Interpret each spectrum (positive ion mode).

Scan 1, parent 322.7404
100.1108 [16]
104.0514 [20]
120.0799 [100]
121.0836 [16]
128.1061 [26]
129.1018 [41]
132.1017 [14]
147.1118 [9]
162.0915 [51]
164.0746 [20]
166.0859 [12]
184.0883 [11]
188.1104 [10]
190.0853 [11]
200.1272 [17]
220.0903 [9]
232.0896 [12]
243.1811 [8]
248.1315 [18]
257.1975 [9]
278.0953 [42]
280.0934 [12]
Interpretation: By mass alone: 100.1108 C6H14N+. Retention 373 s.

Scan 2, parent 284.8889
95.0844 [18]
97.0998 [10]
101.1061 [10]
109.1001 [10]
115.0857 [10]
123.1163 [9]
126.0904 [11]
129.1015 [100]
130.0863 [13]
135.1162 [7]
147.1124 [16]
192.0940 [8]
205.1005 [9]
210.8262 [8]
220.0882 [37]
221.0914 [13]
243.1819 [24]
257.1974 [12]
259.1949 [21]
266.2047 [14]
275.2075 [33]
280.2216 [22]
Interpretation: No annotation. Retention 393 s.

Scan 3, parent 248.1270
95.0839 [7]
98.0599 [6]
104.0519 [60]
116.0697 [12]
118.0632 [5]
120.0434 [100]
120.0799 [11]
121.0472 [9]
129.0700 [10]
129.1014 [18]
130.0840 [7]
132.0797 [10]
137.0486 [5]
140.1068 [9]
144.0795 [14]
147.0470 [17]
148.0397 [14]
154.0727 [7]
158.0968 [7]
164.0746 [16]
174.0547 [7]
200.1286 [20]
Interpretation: By mass alone: 116.0697 C5H10NO2+. Formula candidates: C11H22NO3S+, score 0.22. Retention 379 s.

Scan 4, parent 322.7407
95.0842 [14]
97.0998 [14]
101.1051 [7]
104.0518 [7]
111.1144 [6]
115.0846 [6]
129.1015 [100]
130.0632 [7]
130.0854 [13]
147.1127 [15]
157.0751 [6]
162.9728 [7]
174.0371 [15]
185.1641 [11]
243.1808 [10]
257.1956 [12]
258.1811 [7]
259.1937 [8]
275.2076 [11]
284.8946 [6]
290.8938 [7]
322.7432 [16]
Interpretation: By mass alone: 115.0846 C5H11N2O+, 111.1144 C8H15+, 101.1051 C5H13N2+, 97.0998 C7H13+. Retention 395 s.

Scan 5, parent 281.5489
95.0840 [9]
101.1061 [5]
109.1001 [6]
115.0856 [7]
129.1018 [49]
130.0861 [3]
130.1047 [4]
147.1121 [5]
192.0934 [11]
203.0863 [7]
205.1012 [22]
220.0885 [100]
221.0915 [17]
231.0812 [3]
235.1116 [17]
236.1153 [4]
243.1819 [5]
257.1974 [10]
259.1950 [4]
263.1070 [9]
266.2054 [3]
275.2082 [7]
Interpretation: Unknown. Retention 389 s.

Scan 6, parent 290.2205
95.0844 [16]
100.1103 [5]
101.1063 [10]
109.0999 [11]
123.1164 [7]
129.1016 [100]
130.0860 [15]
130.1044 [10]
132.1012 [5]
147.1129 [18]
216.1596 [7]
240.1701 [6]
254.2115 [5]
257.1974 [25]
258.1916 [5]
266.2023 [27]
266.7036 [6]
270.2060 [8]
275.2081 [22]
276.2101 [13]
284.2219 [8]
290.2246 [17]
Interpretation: By mass alone: 101.1063 C5H13N2+, 100.1103 C6H14N+. Formula candidates: C17H28N3O+, score 0.19. Retention 372 s.

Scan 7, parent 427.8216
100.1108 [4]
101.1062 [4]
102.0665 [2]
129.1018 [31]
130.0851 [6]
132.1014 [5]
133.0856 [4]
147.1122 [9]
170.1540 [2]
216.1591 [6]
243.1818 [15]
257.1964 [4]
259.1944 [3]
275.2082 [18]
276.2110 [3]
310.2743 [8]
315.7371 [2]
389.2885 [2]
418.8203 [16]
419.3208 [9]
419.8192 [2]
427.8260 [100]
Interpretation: By mass alone: 101.1062 C5H13N2+, 100.1108 C6H14N+. Retention 376 s.

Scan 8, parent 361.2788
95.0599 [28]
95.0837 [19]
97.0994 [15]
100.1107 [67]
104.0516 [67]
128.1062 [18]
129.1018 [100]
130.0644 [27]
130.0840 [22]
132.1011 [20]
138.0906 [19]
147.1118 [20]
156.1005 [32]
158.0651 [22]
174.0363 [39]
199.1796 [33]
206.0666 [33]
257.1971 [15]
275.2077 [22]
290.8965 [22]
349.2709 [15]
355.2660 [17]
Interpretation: By mass alone: 100.1107 C6H14N+, 97.0994 C7H13+. Retention 394 s.

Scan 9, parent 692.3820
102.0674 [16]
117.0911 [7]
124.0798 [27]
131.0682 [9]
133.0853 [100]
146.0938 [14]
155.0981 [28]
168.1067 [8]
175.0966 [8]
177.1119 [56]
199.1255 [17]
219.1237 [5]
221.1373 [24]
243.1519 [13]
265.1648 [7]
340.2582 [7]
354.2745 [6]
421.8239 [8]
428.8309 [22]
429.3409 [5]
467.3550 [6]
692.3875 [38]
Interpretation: Tentative composition C33H58NO14+. This scan alone may not settle the call. Retention 384 s.
Peak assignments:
m/z 692.3875 C33H58NO14+ (precursor)
m/z 467.3550 C24H51O8+
m/z 265.1648 C12H25O6+
m/z 221.1373 C10H21O5+
m/z 177.1119 C8H17O4+
m/z 175.0966 C8H15O4+
m/z 146.0938 C10H12N+
m/z 133.0853 C6H13O3+
m/z 131.0682 C6H11O3+
m/z 117.0911 C6H13O2+

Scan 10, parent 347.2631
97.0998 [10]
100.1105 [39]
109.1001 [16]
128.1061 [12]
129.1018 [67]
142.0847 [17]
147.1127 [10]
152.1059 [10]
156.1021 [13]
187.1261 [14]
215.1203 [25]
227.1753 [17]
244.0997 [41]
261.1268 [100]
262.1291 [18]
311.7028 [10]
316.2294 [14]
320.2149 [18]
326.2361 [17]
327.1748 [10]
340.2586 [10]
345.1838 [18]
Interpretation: By mass alone: 100.1105 C6H14N+, 97.0998 C7H13+. Retention 367 s.

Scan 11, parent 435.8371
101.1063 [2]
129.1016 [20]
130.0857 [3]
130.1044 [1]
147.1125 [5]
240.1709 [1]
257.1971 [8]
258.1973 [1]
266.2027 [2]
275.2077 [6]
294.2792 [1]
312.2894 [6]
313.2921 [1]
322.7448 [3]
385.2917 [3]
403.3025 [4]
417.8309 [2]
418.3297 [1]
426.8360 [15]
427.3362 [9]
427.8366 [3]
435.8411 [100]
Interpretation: By mass alone: 101.1063 C5H13N2+. Retention 393 s.

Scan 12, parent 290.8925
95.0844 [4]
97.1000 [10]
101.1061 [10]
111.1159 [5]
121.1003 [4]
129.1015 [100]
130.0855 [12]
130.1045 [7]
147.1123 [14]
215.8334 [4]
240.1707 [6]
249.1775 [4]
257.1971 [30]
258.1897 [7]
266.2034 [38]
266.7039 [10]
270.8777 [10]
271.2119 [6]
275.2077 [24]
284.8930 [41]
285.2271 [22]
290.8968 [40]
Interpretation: Unassigned. Retention 392 s.

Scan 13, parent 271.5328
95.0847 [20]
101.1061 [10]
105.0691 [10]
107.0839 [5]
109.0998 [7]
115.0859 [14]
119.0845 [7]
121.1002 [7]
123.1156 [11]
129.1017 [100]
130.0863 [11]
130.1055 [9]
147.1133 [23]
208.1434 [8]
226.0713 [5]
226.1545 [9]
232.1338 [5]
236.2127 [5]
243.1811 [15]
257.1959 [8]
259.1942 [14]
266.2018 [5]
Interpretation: No annotation. Retention 374 s.

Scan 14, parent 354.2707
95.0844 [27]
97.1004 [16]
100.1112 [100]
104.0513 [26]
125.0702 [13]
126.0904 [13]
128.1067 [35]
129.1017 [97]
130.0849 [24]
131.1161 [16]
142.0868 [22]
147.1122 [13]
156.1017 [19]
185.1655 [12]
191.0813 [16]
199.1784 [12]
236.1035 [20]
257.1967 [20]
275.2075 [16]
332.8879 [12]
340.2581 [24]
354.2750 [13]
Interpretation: By mass alone: 100.1112 C6H14N+, 97.1004 C7H13+. Formula candidates: C19H36N3O3+, score 0.08. Retention 382 s.

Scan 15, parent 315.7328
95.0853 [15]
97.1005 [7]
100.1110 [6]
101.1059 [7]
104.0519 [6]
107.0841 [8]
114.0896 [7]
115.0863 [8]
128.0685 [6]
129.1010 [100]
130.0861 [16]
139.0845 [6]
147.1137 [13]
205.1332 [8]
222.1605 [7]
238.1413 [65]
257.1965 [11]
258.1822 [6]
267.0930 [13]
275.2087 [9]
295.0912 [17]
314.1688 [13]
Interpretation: By mass alone: 115.0863 C5H11N2O+, 101.1059 C5H13N2+, 100.1110 C6H14N+, 97.1005 C7H13+. Retention 378 s.

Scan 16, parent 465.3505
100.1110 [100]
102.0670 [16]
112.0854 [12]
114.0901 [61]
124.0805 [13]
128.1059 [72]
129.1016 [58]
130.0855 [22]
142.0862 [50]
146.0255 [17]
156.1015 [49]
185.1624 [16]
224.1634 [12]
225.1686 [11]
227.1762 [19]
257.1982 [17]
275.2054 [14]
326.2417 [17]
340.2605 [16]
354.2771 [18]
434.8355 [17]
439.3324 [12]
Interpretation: By mass alone: 100.1110 C6H14N+. Retention 368 s.

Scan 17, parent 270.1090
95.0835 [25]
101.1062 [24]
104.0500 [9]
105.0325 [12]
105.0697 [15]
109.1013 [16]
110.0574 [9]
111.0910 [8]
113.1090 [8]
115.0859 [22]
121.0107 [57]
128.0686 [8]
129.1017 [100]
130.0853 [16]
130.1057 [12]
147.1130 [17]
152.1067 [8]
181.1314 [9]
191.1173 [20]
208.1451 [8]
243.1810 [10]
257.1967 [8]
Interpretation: By mass alone: 115.0859 C5H11N2O+, 109.1013 C8H13+, 105.0697 C8H9+, 101.1062 C5H13N2+. Formula candidates: C11H16N3O5+, score 0.19. Retention 378 s.

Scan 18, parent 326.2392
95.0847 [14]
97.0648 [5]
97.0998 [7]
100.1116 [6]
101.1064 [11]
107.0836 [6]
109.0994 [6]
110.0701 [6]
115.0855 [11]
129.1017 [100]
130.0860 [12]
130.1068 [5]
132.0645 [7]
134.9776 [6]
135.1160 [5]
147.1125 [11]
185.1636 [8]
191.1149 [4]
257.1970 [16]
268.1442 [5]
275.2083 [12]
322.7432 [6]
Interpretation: By mass alone: 132.0645 C5H10NO3+, 115.0855 C5H11N2O+, 101.1064 C5H13N2+, 100.1116 C6H14N+, 97.0998 C7H13+. Retention 395 s.

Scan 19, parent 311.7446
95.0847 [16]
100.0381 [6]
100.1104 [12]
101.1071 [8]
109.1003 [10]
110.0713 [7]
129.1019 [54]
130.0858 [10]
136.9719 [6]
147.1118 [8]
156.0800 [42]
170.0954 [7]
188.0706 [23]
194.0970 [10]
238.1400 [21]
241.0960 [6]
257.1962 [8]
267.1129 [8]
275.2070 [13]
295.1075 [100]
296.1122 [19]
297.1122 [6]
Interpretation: By mass alone: 101.1071 C5H13N2+, 100.1104 C6H14N+. Retention 369 s.

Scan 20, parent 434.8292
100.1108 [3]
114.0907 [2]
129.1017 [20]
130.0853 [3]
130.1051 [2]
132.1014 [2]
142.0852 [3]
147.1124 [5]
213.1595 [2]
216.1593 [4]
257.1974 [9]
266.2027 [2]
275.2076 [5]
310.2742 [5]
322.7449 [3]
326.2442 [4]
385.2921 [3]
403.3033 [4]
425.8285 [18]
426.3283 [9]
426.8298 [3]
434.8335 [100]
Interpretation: By mass alone: 100.1108 C6H14N+. Retention 372 s.

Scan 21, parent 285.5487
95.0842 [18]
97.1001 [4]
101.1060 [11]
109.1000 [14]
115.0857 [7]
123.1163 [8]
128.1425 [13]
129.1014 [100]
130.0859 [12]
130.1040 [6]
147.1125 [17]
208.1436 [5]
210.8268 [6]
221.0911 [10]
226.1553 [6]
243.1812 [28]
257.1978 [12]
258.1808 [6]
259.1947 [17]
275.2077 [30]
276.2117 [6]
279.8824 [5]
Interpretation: Unknown. Retention 377 s.

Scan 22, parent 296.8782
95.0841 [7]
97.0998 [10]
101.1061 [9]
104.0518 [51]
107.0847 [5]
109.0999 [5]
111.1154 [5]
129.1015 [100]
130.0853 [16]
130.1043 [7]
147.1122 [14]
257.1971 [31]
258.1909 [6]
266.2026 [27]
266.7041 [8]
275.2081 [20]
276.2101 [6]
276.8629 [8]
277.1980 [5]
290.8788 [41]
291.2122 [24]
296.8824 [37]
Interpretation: No confident match or formula. Retention 388 s.

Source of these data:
Sample origin: Photorhabdus or Xenorhabdus
MS platform: impact
Preparation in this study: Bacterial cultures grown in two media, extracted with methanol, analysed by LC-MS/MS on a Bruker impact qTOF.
Method: Bruker impact qTOF LC-MS/MS
Extract: methanol
Material: bacterial culture extract
Title: PhotoXeno Thai screen
Keywords: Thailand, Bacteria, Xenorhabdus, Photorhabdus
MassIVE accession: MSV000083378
